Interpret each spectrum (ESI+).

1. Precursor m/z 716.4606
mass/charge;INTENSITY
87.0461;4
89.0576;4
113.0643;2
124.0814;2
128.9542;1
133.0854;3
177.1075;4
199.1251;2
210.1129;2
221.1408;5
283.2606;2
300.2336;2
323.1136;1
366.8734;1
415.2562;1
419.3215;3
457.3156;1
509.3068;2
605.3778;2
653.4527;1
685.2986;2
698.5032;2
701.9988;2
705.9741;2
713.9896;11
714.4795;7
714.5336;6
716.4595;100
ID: Ion formula probably C34H70NO12S+. This scan alone may not settle the call. Eluted at 7.4 min.

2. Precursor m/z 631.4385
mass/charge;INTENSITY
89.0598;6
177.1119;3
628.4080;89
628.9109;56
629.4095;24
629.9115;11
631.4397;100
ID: Ion formula probably C32H64NaO10+. Much of the strong signal is not assigned to this ion. Eluted at 7.4 min.

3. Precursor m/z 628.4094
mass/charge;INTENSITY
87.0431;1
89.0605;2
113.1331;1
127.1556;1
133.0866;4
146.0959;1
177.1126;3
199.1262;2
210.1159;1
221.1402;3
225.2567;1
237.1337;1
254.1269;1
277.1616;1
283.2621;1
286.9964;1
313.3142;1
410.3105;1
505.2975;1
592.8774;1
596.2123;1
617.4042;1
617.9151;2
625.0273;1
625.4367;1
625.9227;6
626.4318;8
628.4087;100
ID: Ion formula probably C30H62NO10S+. Eluted at 7.4 min.

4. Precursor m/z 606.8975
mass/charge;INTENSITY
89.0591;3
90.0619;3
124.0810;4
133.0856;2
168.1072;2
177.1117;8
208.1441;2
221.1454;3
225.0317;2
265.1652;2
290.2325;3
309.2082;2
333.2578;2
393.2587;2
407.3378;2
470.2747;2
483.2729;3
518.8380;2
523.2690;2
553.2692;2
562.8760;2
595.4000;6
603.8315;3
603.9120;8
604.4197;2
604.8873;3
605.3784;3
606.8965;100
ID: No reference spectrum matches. No formula scored well. Low-mass fragments fit 133.0856 C6H13O3+, 89.0591 C4H9O2+. Eluted at 7.5 min.

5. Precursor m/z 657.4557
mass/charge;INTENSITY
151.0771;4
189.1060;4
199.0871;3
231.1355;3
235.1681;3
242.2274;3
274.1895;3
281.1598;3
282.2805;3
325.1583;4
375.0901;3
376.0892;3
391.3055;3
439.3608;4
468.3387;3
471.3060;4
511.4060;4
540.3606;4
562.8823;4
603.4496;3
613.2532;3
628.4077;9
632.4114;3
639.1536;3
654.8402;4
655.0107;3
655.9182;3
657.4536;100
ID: Ion formula probably C34H66NaO10+. This scan alone may not settle the call. Eluted at 7.5 min.

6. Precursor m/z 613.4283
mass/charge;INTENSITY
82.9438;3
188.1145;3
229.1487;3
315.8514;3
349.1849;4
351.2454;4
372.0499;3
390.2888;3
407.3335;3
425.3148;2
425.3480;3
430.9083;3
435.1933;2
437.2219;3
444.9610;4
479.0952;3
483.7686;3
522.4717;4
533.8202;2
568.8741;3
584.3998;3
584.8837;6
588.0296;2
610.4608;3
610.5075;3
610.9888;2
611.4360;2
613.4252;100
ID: Composition C32H62NaO9+; not identified further. This scan alone may not settle the call. Eluted at 7.5 min.

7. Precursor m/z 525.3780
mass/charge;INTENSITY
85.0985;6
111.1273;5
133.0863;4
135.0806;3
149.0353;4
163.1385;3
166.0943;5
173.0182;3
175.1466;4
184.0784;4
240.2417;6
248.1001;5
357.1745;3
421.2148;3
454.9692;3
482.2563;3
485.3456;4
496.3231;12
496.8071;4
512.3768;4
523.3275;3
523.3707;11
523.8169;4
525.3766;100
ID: Ion formula probably C28H54NaO7+. This scan alone may not settle the call. Eluted at 7.5 min.

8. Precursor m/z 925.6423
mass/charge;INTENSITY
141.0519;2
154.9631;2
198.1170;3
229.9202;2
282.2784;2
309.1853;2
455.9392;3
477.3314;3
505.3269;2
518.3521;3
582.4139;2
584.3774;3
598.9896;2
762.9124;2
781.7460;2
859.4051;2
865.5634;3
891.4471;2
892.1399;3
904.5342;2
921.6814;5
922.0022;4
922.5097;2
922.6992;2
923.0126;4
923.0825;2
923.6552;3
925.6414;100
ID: Ion formula probably C46H94NaO16+. This ion alone may not settle the call. Eluted at 7.5 min.

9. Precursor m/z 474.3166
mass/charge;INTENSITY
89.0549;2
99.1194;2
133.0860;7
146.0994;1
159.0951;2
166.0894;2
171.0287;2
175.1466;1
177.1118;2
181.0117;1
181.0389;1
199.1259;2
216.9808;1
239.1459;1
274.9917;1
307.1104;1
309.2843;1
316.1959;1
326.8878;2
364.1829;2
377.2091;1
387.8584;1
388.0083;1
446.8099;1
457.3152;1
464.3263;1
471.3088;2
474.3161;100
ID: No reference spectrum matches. No formula scored well. Low-mass fragments fit 171.0287 C7H7O5+, 133.0860 C6H13O3+. Eluted at 7.5 min.

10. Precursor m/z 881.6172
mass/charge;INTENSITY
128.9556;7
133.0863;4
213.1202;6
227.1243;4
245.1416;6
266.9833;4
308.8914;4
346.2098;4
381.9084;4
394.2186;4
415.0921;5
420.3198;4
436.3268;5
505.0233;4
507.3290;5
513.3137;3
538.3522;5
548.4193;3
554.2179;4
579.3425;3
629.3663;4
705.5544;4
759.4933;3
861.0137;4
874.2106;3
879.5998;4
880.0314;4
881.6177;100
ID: Ion formula probably C44H90NaO15+. This ion alone may not settle the call. Eluted at 7.6 min.

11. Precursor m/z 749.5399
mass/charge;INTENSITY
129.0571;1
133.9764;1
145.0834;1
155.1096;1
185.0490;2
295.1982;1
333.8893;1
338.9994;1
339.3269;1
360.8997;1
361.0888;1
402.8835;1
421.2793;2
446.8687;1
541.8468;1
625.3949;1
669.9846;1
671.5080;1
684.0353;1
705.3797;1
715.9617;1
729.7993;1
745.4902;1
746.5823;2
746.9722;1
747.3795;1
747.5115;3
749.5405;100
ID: Ion formula probably C38H78NaO12+. This ion alone may not settle the call. Eluted at 7.6 min.

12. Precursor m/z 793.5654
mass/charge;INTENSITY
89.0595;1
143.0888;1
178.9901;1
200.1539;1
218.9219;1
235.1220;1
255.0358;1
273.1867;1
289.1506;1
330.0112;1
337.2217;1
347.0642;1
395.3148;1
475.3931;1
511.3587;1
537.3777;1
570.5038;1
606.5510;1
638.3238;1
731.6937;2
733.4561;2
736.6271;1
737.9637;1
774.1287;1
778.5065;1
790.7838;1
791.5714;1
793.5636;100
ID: Ion formula probably C40H82NaO13+. This ion alone may not settle the call. Eluted at 7.6 min.

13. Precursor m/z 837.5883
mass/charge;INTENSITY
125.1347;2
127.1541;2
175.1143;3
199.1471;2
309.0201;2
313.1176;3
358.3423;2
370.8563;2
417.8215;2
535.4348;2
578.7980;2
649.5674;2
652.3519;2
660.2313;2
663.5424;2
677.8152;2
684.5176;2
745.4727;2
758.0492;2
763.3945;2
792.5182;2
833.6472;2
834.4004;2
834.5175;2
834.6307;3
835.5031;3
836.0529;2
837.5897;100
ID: Ion formula probably C42H86NaO14+. This ion alone may not settle the call. Eluted at 7.6 min.

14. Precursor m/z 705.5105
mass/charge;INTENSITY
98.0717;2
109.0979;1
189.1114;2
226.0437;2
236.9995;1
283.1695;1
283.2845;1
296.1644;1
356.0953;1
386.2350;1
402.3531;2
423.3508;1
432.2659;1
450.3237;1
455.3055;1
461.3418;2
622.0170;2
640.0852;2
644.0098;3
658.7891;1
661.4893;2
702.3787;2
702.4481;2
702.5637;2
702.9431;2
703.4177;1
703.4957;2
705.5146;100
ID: Ion formula probably C36H74NaO11+. This ion alone may not settle the call. Eluted at 7.7 min.

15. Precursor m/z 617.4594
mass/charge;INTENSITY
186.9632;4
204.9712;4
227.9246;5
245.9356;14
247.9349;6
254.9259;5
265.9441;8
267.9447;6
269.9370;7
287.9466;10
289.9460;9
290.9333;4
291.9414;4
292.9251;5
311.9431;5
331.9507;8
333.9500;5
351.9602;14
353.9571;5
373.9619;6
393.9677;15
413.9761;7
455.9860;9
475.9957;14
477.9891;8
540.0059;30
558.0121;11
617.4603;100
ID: Ion formula probably C32H66NaO9+. This ion alone may not settle the call. Eluted at 7.7 min.

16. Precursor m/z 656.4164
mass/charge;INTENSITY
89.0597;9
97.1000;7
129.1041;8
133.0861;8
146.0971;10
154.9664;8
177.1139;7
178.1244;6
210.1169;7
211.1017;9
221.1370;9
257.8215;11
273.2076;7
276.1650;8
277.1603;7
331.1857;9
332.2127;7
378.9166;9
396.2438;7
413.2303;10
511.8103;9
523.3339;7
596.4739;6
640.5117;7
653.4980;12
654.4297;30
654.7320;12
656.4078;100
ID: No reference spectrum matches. No formula scored well. Low-mass fragments fit 133.0861 C6H13O3+, 89.0597 C4H9O2+. Eluted at 7.7 min.

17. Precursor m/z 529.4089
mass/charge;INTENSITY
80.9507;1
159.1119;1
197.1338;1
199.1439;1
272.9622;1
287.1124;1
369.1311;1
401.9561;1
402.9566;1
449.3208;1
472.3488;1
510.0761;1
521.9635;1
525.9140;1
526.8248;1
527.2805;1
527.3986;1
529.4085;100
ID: Ion formula probably C28H58NaO7+. This ion alone may not settle the call. Eluted at 7.7 min.

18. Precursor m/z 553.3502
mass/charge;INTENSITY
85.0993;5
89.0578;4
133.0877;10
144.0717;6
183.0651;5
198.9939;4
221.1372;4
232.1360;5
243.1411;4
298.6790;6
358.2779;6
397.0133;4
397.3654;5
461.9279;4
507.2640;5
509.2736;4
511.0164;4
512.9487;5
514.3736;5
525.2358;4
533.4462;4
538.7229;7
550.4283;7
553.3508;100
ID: Ion formula probably C32H50NaO6+. This scan alone may not settle the call. Eluted at 7.9 min.

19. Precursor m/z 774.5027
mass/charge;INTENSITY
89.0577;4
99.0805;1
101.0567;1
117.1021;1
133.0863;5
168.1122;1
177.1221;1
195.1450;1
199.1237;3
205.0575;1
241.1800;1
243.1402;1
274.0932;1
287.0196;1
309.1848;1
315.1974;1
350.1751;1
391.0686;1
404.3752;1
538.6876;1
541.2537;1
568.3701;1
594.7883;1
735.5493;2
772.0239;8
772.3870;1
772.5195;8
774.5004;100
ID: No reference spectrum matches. No formula scored well. Low-mass fragments fit 168.1122 C8H14N3O+, 133.0863 C6H13O3+, 117.1021 C5H13N2O+, 99.0805 C6H11O+. Eluted at 7.9 min.
